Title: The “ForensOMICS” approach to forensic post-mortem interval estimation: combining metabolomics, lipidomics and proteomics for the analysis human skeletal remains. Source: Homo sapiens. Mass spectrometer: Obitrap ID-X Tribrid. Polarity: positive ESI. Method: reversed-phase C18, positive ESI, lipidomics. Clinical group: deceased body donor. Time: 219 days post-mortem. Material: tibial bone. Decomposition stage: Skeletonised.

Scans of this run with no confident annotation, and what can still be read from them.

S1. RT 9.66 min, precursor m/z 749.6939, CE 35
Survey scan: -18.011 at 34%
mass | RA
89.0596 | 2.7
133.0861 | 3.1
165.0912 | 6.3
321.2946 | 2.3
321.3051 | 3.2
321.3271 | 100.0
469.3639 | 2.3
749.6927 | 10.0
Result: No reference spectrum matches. Formula candidates: C50H89N2O2+ (39% of fragment height).

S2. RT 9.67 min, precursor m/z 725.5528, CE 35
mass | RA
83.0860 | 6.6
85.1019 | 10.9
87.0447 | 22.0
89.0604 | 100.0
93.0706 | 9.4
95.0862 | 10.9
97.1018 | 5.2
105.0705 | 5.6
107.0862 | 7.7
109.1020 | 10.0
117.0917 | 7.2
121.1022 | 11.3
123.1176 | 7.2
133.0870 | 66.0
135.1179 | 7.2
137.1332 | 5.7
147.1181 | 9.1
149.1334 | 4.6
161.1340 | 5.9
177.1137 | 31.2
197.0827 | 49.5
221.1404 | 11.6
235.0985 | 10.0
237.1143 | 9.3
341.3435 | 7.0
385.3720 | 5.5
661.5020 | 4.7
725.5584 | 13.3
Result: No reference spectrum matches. Formula: undetermined. Low-mass fragments fit 117.0917 C6H13O2+, 105.0705 C8H9+, 97.1018 C7H13+, 89.0604 C4H9O2+, 87.0447 C4H7O2+, 83.0860 C6H11+. Possible markers: 89.0604 (polyethylene glycol unit). The spectrum may be mixed.

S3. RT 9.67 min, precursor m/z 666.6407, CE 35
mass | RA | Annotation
87.0442 | 16.1 | C4H7O2+
89.0597 | 58.5 | 
95.0856 | 11.5 | C7H11+
133.0860 | 32.0 | 
212.2043 | 8.9 | 
235.2264 | 10.6 | 
252.2692 | 17.4 | C17H34N+
264.2690 | 49.3 | C18H34N+
265.2726 | 14.0 | 
282.2797 | 18.3 | C18H36NO+
300.2914 | 10.3 | 
311.2940 | 18.4 | C20H39O2+
318.3011 | 9.7 | C18H40NO3+
331.8135 | 9.4 | 
350.9608 | 9.6 | 
352.3051 | 29.1 | 
374.0727 | 10.4 | 
414.2274 | 10.2 | 
533.6798 | 10.8 | 
577.2123 | 9.5 | 
589.4558 | 9.5 | 
630.6163 | 24.8 | 
648.6293 | 100.0 | C42H82NO3+ (H2O lost)
666.6386 | 78.4 | C42H84NO4+ precursor
Result: Tentatively the lipid Cer 42:1;O3 (C42H83NO4, [M+H]+). The spectrum may be mixed.

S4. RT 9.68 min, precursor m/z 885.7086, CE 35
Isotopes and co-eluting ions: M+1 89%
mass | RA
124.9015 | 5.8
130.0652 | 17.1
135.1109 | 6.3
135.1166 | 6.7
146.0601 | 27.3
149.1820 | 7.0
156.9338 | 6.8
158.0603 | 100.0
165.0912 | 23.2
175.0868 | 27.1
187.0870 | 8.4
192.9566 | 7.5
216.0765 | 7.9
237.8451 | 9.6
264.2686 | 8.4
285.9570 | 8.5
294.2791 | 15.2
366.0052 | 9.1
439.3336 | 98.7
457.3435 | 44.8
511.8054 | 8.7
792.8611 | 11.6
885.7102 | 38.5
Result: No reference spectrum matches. Formula: undetermined. Low-mass fragments fit 135.1166 C10H15+, 130.0652 C9H8N+. Possible markers: 130.0652 (indole methylene).

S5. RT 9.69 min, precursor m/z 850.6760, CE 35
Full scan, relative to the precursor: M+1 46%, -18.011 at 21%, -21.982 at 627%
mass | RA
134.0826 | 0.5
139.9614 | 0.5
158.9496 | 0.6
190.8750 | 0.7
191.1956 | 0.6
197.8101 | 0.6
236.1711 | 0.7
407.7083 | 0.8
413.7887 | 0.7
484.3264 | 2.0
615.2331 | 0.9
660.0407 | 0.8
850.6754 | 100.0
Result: The ion is C48H93NNaO9+. Another ion of the same compound would help confirm this.

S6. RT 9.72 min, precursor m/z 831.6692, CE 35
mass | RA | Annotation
93.0701 | 11.6 | C7H9+
95.0855 | 26.7 | C7H11+
102.0278 | 9.8 | 
104.8755 | 11.0 | 
107.9793 | 12.2 | 
121.0400 | 12.8 | C6H5N2O+
121.1017 | 19.3 | C9H13+
121.8310 | 12.8 | 
139.9578 | 14.6 | 
144.9926 | 13.9 | 
151.8633 | 12.9 | 
165.0919 | 22.6 | C10H13O2+
221.0830 | 16.3 | C15H11NO+•
225.0439 | 16.8 | 
264.2691 | 100.0 | C18H34N+
265.2722 | 90.2 | 
266.2765 | 22.8 | 
332.2061 | 18.8 | C16H30NO6+
354.1060 | 21.0 | 
632.6232 | 24.2 | 
633.6270 | 29.7 | 
726.6139 | 62.6 | 
813.6937 | 30.5 | 
Result: Likely formula C46H87NO10 ([M+NH4]+, ion C46H91N2O10+). The spectrum may be mixed.

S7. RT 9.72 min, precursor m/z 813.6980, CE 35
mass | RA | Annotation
87.0441 | 25.8 | C4H7O2+
89.0597 | 100.0 | 
95.0853 | 4.6 | C7H11+
96.9965 | 4.8 | 
102.0677 | 5.0 | 
110.8728 | 5.9 | 
113.8620 | 5.5 | 
113.8677 | 4.6 | 
117.0911 | 21.6 | C6H13O2+
131.0704 | 11.2 | C6H11O3+
133.0861 | 85.7 | 
154.0873 | 8.0 | C8H12NO2+
175.0966 | 6.9 | C8H15O4+
177.1124 | 45.3 | 
177.2305 | 6.8 | 
184.0734 | 23.7 | C9H12O4+•
199.1256 | 15.2 | 
208.2524 | 7.1 | 
221.1391 | 10.8 | 
234.0055 | 8.1 | 
264.2697 | 8.5 | C18H34N+
332.8839 | 11.6 | 
341.3417 | 15.4 | C22H45O2+
557.5048 | 9.1 | 
Result: Ion formula probably C47H93N2O8+. Another ion of the same compound would help confirm this. The spectrum may be mixed.

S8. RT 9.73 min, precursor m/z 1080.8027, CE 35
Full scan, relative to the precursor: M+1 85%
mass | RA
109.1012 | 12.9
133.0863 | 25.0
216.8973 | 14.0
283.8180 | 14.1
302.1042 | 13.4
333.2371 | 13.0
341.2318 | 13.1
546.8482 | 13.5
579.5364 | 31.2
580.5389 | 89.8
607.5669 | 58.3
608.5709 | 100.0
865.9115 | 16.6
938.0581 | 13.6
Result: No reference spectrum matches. Formula: undetermined. Low-mass fragments fit 109.1012 C8H13+.

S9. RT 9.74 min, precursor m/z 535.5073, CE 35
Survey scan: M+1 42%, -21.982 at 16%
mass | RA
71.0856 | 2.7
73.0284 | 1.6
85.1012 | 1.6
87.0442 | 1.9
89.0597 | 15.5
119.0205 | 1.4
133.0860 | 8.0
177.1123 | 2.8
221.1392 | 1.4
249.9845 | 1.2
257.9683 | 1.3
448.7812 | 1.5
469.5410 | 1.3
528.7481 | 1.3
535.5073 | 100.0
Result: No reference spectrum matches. Formula: undetermined. Low-mass fragments fit 89.0597 C4H9O2+, 87.0442 C4H7O2+, 85.1012 C6H13+, 73.0284 C3H5O2+, 71.0856 C5H11+. Possible markers: 89.0597 (polyethylene glycol unit).

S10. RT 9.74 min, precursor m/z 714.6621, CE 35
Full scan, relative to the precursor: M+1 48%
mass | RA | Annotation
81.0702 | 5.5 | C6H9+
83.0859 | 3.5 | 
86.0604 | 3.2 | 
93.0702 | 2.3 | 
95.0860 | 6.5 | C7H11+
97.1015 | 3.9 | 
109.1017 | 3.5 | 
121.1016 | 2.6 | 
252.2700 | 6.7 | 
254.2854 | 2.5 | 
264.2697 | 16.9 | C18H34N+
265.2537 | 5.4 | C18H33O+
278.2855 | 7.9 | C19H36N+
282.2804 | 30.3 | C18H36NO+
296.2961 | 11.2 | C19H38NO+
300.2914 | 7.6 | 
310.3120 | 3.3 | 
314.3073 | 3.1 | 
349.3229 | 4.3 | 
386.3805 | 8.1 | 
414.3957 | 2.2 | 
648.6292 | 3.6 | 
660.6304 | 10.4 | C43H82NO3+ (3 H2O lost)
678.6415 | 27.2 | C43H84NO4+ (2 H2O lost)
696.6516 | 100.0 | C43H86NO5+ (H2O lost)
714.6637 | 21.1 | C43H88NO6+ precursor
Result: Tentatively the lipid Cer 43:0;O5 (C43H87NO6, [M+H]+).

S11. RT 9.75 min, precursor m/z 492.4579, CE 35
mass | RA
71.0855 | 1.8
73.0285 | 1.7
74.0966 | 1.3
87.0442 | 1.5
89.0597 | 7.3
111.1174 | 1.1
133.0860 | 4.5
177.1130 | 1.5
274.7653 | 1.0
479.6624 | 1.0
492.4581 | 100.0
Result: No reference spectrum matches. Formula: undetermined. Low-mass fragments fit 111.1174 C8H15+, 89.0597 C4H9O2+, 87.0442 C4H7O2+, 74.0966 C4H12N+, 73.0285 C3H5O2+, 71.0855 C5H11+. Possible markers: 89.0597 (polyethylene glycol unit). The spectrum may be mixed.

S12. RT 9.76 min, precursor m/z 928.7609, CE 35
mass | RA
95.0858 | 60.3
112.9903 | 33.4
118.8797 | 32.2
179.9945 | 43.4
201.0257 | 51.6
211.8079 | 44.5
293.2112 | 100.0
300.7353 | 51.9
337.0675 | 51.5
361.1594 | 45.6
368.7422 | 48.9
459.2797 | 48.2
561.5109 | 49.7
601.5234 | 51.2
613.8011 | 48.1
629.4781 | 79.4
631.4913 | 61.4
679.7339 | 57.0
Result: The ion is C57H102NO8+. A better scan would help confirm this.

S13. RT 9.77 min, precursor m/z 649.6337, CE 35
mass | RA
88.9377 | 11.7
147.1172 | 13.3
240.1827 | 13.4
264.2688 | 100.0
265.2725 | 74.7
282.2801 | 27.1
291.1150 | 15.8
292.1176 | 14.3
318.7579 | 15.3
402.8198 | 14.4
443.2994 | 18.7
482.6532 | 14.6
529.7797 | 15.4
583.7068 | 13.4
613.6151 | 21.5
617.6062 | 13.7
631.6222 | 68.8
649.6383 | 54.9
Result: The ion is C42H82NO3+. The selected precursor is its M+1 isotope peak.

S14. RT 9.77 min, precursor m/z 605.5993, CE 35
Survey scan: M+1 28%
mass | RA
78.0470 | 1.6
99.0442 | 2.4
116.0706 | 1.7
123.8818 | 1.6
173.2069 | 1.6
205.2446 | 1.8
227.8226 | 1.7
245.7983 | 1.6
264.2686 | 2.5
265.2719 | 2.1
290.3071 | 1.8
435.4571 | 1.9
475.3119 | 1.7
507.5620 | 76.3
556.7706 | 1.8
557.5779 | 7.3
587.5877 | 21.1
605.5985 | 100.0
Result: Likely inorganic or metal-containing ion.

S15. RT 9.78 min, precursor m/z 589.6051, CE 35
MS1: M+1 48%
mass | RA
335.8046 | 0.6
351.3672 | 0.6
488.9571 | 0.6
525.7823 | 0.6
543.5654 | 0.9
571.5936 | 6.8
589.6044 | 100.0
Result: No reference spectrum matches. Formula candidates: C39H77N2O+ (39% of fragment height). Top candidate: [M+H]+ of C39H76N2O. Neutral losses: H2O to 571.5936.

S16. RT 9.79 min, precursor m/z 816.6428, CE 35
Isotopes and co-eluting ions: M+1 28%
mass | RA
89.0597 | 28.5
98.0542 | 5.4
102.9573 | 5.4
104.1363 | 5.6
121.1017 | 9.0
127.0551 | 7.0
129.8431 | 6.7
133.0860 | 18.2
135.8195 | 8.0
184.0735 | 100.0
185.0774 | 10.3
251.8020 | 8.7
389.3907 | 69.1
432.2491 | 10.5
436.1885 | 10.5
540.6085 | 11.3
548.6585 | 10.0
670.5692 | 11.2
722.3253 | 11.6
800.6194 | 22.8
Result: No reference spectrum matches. Formula: undetermined. Low-mass fragments fit 121.1017 C9H13+, 89.0597 C4H9O2+. Possible markers: 89.0597 (polyethylene glycol unit).

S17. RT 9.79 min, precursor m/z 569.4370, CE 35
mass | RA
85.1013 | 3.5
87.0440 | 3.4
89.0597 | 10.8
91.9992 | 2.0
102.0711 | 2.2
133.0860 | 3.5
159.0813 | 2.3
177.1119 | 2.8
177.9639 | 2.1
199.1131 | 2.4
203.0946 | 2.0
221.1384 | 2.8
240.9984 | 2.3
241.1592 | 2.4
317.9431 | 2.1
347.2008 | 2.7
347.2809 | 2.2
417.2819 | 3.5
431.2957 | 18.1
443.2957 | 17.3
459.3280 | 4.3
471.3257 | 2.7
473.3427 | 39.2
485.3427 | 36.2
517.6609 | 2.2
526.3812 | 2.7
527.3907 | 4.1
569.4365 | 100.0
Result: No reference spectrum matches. Formula: undetermined. Low-mass fragments fit 89.0597 C4H9O2+, 87.0440 C4H7O2+, 85.1013 C6H13+. Possible markers: 89.0597 (polyethylene glycol unit).

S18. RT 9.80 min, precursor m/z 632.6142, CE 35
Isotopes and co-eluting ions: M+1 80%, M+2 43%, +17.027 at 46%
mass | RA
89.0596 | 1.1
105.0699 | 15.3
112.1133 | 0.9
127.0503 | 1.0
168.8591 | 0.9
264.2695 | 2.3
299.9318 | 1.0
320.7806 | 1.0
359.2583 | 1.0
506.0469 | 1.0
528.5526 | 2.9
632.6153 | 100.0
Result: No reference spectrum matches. Formula candidates: C45H78N+ (47% of fragment height). If C45H78N+: fragments: 528.5526 C37H70N+, 264.2695 C18H34N+, 105.0699 C8H9+.

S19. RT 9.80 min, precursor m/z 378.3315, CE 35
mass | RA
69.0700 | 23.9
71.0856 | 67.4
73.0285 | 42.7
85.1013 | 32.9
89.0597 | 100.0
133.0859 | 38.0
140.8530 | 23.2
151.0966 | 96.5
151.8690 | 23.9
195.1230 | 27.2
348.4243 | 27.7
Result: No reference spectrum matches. Formula: undetermined. Low-mass fragments fit 151.0966 C6H15O4+, 89.0597 C4H9O2+, 85.1013 C6H13+, 73.0285 C3H5O2+, 71.0856 C5H11+, 69.0700 C5H9+. Possible markers: 89.0597 (polyethylene glycol unit). The spectrum may be mixed.
